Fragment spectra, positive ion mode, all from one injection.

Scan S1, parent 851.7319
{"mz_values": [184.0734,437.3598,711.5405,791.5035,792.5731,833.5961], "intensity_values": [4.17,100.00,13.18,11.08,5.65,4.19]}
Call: Best ion formula, uncertain: C50H100NaO8+. Another ion of the same compound would help confirm this. Estimated probability 0.74. RT = 5.7 min

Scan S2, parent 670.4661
{"mz_values": [119.0865,519.3683,653.4404,670.4674], "intensity_values": [24.27,4.50,100.00,39.92], "ion": ["C9H11+","C31H51O6+","C40H61O7+ (NH3 lost)","C40H64NO7+ precursor"]}
Call: Likely formula C40H60O7 ([M+NH4]+, ion C40H64NO7+). Estimated probability 0.79. RT = 5.5 min.
Chance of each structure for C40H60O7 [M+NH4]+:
- CCCCCCCCCCCCCCCCCC(=O)OCC(O)C1OC(c2ccc(C)cc2)OC2COC(c3ccc(C)cc3)OC21: 0.30
- CCCCCCCCCCCCCCCCCC(=O)OCC(O)C1OC(c2ccc(C)c(C)c2)OC2COC(c3ccccc3)OC21 (in silico): 0.03
- CCCCCCCCCCCCCCCC(=O)OCC(O)C1OC(c2ccc(CC)cc2)OC2COC(c3ccc(CC)cc3)OC21 (in silico): 0.03
- something else: 0.64

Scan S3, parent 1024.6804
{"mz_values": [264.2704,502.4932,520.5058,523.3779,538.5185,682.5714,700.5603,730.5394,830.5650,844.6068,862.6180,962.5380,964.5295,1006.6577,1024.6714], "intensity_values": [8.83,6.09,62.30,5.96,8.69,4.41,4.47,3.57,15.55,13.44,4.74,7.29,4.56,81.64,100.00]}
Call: Ion formula C52H98NO18+; adduct and structure open. RT = 5.8 min

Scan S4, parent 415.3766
{"mz_values": [57.0736,71.0867,81.0719,85.1005,109.1010,116.9684,123.1184,151.0730,195.0355,271.1538,323.3338,355.1118,355.7543,364.7572,397.3659,397.3839], "intensity_values": [9.90,5.79,13.48,4.60,7.54,8.77,17.30,4.60,6.97,4.11,26.93,7.05,21.18,37.79,100.00,14.56], "ion": ["","C5H11+","","C6H13+","C8H13+","","C9H15+","","","","C22H43O+ (C3H8O3 lost)","","","","C25H49O3+ (H2O lost)",""]}
Call: A weak lead: MG 22:0, C25H50O4, [M+H]+. This scan alone may not settle the call. Estimated probability 0.54. RT = 5.7 min

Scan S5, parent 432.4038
{"mz_values": [305.3191,323.3308,341.3431,397.3675,415.3786,432.3983], "intensity_values": [4.07,15.86,6.18,100.00,56.01,16.06], "ion": ["C22H41+","C22H43O+","C22H45O2+ (C3H9NO2 lost)","C25H49O3+ (H2O + NH3 lost)","C25H51O4+ (NH3 lost)",""]}
Call: A weak lead: MG 22:0, C25H50O4, [M+NH4]+. Estimated probability 0.66. RT = 5.6 min

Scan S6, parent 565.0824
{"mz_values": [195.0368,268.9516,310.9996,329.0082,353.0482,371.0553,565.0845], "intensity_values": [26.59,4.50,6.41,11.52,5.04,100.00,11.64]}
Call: Formula candidates: C27H22N2O8PS+, score 0.09. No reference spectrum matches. RT = 5.6 min

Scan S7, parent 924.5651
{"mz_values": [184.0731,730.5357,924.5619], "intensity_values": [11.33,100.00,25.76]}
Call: Best ion formula, uncertain: C51H84NNaO10P+. Another ion of the same compound would help confirm this. Estimated probability 0.60. RT = 5.8 min

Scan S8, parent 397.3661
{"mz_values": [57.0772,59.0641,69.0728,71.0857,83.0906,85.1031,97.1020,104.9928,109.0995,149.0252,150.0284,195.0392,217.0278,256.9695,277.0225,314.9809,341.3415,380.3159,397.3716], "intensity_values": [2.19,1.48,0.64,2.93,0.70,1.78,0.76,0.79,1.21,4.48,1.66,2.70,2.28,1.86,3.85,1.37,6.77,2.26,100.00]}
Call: Best ion formula, uncertain: C25H49O3+. Another ion of the same compound would help confirm this. RT = 5.6 min

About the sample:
Species: Homo sapiens
Material: fasted plasma
Method: positive mode QTOF
Clinical group: healthy control
Study: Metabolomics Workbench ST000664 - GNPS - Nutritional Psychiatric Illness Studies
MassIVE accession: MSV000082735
